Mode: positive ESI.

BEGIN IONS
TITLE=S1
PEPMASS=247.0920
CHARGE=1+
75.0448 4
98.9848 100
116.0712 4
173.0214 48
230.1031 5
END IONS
Tentative composition C9H15N2O6+. Possibly formed in the source. Some main peaks are unassigned, so the spectrum may be mixed. It comes off at 89 s.

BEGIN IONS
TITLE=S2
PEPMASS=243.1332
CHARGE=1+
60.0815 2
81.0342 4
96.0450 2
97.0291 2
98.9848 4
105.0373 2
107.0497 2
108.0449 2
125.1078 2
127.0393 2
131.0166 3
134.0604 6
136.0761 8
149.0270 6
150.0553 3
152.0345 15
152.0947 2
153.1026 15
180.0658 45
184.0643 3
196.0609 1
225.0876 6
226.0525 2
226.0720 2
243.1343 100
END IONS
Small ions: 136.0761 C8H10NO+, 97.0291 C5H5O2+, 96.0450 C5H6NO+, 81.0342 C5H5O+. Commonly read as 136.0761 (tyrosine immonium), though other structures fit. It comes off at 93 s.

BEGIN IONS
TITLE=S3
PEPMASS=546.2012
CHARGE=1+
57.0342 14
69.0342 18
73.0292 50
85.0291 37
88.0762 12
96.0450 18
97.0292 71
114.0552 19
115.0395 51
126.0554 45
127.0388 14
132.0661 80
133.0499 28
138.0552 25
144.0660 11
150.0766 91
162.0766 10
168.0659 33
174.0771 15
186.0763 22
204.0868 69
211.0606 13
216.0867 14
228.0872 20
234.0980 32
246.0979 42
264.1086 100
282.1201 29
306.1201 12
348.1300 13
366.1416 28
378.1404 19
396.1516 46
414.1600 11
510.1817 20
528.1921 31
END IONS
Mass differences fit H2O to 528.1921, 2 H2O to 510.1817, C5H8O4 to 414.1600. Small ions: 174.0771 C7H12NO4+, 144.0660 C6H10NO3+, 132.0661 C5H10NO3+, 126.0554 C6H8NO2+, 115.0395 C5H7O3+, 114.0552 C5H8NO2+, 97.0292 C5H5O2+, 96.0450 C5H6NO+, 88.0762 C4H10NO+, 85.0291 C4H5O2+, 73.0292 C3H5O2+, 69.0342 C4H5O+, 57.0342 C3H5O+. It comes off at 92 s.

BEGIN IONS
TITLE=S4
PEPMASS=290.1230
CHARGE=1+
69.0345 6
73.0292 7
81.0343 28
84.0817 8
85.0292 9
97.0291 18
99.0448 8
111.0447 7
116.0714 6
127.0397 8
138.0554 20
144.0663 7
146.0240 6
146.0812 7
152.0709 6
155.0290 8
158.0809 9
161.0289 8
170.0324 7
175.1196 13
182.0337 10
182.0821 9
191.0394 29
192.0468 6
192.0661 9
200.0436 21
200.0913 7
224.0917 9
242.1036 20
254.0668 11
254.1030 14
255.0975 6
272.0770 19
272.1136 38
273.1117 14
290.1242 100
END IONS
Mass differences fit H2O to 272.1136, 2 H2O to 254.1030, C5H8O4 to 158.0809, C6H10O4 to 144.0663. Small ions: 144.0663 C6H10NO3+, 138.0554 C7H8NO2+, 127.0397 C6H7O3+, 116.0714 C5H10NO2+, 111.0447 C6H7O2+, 99.0448 C5H7O2+, 97.0291 C5H5O2+, 85.0292 C4H5O2+, 84.0817 C5H10N+, 81.0343 C5H5O+, 73.0292 C3H5O2+. Commonly read as 84.0817 (lysine or pipecolate immonium), though other structures fit. It comes off at 89 s.

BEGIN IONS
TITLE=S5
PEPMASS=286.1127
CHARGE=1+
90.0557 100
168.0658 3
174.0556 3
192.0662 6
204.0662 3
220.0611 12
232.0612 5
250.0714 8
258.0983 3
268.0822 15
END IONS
Tentative composition C9H20NO9+. This ion alone may not settle the call. It comes off at 88 s.
Annotated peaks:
  90.0557 = C3H8NO2+

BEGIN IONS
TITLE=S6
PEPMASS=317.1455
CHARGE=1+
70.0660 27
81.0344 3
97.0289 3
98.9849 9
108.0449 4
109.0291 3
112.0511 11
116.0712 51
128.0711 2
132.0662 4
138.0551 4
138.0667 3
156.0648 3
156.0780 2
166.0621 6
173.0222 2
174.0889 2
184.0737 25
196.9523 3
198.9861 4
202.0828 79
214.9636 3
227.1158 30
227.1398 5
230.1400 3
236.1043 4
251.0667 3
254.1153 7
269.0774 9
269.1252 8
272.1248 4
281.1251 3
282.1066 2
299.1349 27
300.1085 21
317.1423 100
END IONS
Candidate ion formulas, none certain: C12H21N4O6+ 0.84. The first would be C12H20N4O6 as [M+H]+. If C12H21N4O6+: fragments: 272.1248 C11H18N3O5+, 269.1252 C11H17N4O4+, 254.1153 C11H16N3O4+, 236.1043 C11H14N3O3+, 230.1400 C11H20NO4+, 227.1398 C11H19N2O3+, 227.1158 C9H15N4O3+, 202.0828 C7H12N3O4+, 166.0621 C7H8N3O2+, 138.0667 C6H8N3O+, 138.0551 C7H8NO2+, 132.0662 C5H10NO3+, 116.0712 C5H10NO2+, 112.0511 C4H6N3O+, 109.0291 C6H5O2+, 108.0449 C6H6NO+, 70.0660 C4H8N+. It comes off at 91 s.

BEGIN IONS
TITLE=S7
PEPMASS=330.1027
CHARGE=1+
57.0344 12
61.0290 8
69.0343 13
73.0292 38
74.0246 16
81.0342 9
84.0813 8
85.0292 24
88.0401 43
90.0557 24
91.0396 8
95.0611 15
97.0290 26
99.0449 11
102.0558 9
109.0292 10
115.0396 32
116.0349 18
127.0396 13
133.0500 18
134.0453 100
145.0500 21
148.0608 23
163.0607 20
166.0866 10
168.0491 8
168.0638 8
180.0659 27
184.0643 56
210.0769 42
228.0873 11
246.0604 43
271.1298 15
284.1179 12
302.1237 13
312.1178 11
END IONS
Small ions: 127.0396 C6H7O3+, 116.0349 C4H6NO3+, 115.0396 C5H7O3+, 109.0292 C6H5O2+, 102.0558 C4H8NO2+, 99.0449 C5H7O2+, 97.0290 C5H5O2+, 95.0611 C5H7N2+, 91.0396 C3H7O3+, 90.0557 C3H8NO2+, 88.0401 C3H6NO2+, 85.0292 C4H5O2+, 84.0813 C5H10N+, 81.0342 C5H5O+, 74.0246 C2H4NO2+, 73.0292 C3H5O2+, 69.0343 C4H5O+, 61.0290 C2H5O2+, 57.0344 C3H5O+. It comes off at 90 s.

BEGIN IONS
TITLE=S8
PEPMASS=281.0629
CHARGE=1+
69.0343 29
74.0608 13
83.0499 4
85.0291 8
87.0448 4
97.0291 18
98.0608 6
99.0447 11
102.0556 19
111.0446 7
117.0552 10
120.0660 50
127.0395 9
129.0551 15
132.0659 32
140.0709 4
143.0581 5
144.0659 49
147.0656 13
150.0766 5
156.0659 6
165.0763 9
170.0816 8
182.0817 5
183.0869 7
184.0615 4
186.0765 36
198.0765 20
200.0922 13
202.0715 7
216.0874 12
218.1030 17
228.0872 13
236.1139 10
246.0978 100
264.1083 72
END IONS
Small ions: 129.0551 C6H9O3+, 127.0395 C6H7O3+, 120.0660 C4H10NO3+, 117.0552 C5H9O3+, 111.0446 C6H7O2+, 99.0447 C5H7O2+, 97.0291 C5H5O2+, 85.0291 C4H5O2+, 74.0608 C3H8NO+, 69.0343 C4H5O+. It comes off at 90 s.

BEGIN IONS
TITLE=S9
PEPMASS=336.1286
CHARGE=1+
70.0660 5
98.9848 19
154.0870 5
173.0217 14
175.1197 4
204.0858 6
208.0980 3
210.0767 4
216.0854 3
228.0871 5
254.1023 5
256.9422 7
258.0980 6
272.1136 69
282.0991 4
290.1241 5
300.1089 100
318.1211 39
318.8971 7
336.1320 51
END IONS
Likely metal adduct ion. It comes off at 89 s.

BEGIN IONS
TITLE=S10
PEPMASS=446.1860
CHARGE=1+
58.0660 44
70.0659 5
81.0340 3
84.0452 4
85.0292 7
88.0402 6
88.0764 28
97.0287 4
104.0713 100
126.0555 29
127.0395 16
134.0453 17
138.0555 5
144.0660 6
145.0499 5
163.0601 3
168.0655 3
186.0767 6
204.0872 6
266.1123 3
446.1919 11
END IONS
Tentative composition C16H32NO13+. This ion alone may not settle the call. It comes off at 93 s.
Annotated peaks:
  58.0660 = C3H8N+
  70.0659 = C4H8N+
  85.0292 = C4H5O2+
  88.0402 = C3H6NO2+
  88.0764 = C4H10NO+
  104.0713 = C4H10NO2+
  126.0555 = C6H8NO2+
  127.0395 = C6H7O3+
  134.0453 = C4H8NO4+
  138.0555 = C7H8NO2+
  144.0660 = C6H10NO3+
  145.0499 = C6H9O4+
  186.0767 = C8H12NO4+
  204.0872 = C8H14NO5+
  446.1919 = C16H32NO13+ precursor

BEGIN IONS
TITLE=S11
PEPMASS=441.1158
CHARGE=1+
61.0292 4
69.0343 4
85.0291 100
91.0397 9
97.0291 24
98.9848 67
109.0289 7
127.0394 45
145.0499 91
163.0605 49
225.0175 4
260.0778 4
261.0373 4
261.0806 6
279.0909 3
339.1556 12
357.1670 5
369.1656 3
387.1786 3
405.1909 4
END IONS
Candidate ion formulas, none certain: C21H22NaO9+ 0.45. Small ions: 127.0394 C6H7O3+, 109.0289 C6H5O2+, 97.0291 C5H5O2+, 91.0397 C3H7O3+, 85.0291 C4H5O2+. It comes off at 92 s.

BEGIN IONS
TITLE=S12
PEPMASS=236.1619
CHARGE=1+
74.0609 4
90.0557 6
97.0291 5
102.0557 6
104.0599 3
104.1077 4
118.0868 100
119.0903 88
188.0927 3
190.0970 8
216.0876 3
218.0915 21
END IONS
Small ions: 118.0868 C5H12NO2+, 102.0557 C4H8NO2+, 90.0557 C3H8NO2+. It comes off at 89 s.

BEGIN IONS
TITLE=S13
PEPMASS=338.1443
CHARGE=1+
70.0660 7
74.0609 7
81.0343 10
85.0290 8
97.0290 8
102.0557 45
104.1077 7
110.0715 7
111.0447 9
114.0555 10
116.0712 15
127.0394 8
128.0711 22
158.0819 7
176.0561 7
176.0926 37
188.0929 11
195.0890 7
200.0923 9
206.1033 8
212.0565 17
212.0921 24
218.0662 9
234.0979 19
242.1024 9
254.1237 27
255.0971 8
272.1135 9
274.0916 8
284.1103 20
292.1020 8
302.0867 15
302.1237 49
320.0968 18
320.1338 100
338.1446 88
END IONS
Ion C13H24NO9+, likely [M+H]+ of C13H23NO9; structure open. It comes off at 93 s.
Annotated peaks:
  70.0660 = C4H8N+
  74.0609 = C3H8NO+
  81.0343 = C5H5O+
  85.0290 = C4H5O2+
  97.0290 = C5H5O2+
  102.0557 = C4H8NO2+
  104.1077 = C5H14NO+
  111.0447 = C6H7O2+
  114.0555 = C5H8NO2+
  116.0712 = C5H10NO2+
  127.0394 = C6H7O3+
  128.0711 = C6H10NO2+
  158.0819 = C7H12NO3+
  176.0561 = C6H10NO5+
  176.0926 = C7H14NO4+
  188.0929 = C8H14NO4+
  200.0923 = C9H14NO4+
  206.1033 = C8H16NO5+
  212.0921 = C10H14NO4+
  218.0662 = C8H12NO6+
  234.0979 = C9H16NO6+
  254.1237 = C9H20NO7+ (C4H4O2 lost)
  272.1135 = C12H18NO6+ (CH6O3 lost)
  302.1237 = C13H20NO7+ (2 H2O lost)
  338.1446 = C13H24NO9+ precursor

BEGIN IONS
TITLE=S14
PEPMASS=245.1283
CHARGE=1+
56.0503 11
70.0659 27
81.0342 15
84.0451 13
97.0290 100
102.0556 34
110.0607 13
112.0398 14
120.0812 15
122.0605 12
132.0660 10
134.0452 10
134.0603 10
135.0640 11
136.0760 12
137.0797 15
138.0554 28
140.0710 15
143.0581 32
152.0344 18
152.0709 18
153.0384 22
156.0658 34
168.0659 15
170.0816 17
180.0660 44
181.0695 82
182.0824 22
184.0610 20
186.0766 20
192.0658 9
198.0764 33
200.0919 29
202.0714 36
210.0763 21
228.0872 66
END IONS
Tentative composition C14H17N2O2+. It comes off at 93 s.

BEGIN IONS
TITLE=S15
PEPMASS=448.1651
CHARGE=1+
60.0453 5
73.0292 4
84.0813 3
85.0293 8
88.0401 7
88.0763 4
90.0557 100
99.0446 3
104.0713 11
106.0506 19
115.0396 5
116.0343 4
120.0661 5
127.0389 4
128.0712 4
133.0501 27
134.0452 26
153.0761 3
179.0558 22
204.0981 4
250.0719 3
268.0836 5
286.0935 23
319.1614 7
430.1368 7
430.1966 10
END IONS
Candidate ion formulas, none certain: C15H30NO14+ 0.51. If C15H30NO14+: main product ions: 286.0935 C12H16NO7+, 268.0836 C12H14NO6+, 179.0558 C6H11O6+, 133.0501 C5H9O4+, 127.0389 C6H7O3+, 115.0396 C5H7O3+, 85.0293 C4H5O2+, 73.0292 C3H5O2+. It comes off at 91 s.

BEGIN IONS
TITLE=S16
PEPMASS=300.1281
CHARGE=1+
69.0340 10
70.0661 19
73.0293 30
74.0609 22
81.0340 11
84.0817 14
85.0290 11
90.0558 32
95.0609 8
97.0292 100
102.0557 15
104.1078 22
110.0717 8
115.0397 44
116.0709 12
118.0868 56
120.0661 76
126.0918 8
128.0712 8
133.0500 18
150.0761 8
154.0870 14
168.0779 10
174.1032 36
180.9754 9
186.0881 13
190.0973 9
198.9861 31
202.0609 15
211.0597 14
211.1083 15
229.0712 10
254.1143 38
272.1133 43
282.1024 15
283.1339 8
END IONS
Candidate ion formulas, none certain: C10H22NO9+ 0.28. Mass differences fit C6H12O6 to 120.0661. Small ions: 174.1032 C10H12N3+, 154.0870 C8H12NO2+, 128.0712 C6H10NO2+, 126.0918 C7H12NO+, 120.0661 C4H10NO3+, 118.0868 C5H12NO2+, 116.0709 C5H10NO2+, 115.0397 C5H7O3+, 110.0717 C5H8N3+, 104.1078 C5H14NO+, 102.0557 C4H8NO2+, 97.0292 C5H5O2+, 95.0609 C5H7N2+, 90.0558 C3H8NO2+, 85.0290 C4H5O2+, 84.0817 C5H10N+, 81.0340 C5H5O+, 74.0609 C3H8NO+, 73.0293 C3H5O2+, 70.0661 C4H8N+, 69.0340 C4H5O+. Commonly read as 104.1078 (choline), 70.0661 (proline immonium), though other structures fit. It comes off at 90 s.

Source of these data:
Source given for the study: cereal vinegar sediment (food)
Mass spectrometer: Q Exactive HF-X
Study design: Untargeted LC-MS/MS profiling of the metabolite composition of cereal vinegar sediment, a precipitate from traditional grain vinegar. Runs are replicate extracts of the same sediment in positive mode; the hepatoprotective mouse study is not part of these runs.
Extract: 80% methanol
Method: positive mode, HSS T3, Q Exactive HF-X
Material: cereal vinegar sediment
Data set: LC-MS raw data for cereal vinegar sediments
